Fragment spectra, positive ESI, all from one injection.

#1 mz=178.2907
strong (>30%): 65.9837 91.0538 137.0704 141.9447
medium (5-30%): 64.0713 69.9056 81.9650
Unassigned. Observed at 1.1 min. CE 35.

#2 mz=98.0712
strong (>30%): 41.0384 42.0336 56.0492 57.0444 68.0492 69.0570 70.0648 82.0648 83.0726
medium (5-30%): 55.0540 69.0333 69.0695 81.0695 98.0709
The ion is C4H8N3+. Observed at 1.3 min. CE 35.

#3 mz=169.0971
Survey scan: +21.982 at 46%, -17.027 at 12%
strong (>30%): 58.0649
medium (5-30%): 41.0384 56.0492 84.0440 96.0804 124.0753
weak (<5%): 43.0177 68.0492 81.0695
C8H13N2O2+; most likely C8H12N2O2 as [M+H]+. No structure assigned. Observed at 1.7 min. CE 35.
Assigned peaks: m/z 124.0753 C7H10NO+ (CH3NO lost); m/z 96.0804 C6H10N+ (C2H3NO2 lost); m/z 84.0440 C4H6NO+ (C4H7NO lost); m/z 58.0649 C3H8N+; m/z 56.0492 C3H6N+; m/z 41.0384 C3H5+

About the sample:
Species: Homo sapiens
Acquired on: Thermo Orbitrap Fusion Lumos Tribrid
Time: day 28 after CAR T infusion
Treatment: CD19 CAR T cell therapy
Method: HILIC positive
Material: bone marrow serum
Clinical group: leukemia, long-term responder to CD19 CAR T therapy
This injection: sample source: Bone marrow serum
Dataset: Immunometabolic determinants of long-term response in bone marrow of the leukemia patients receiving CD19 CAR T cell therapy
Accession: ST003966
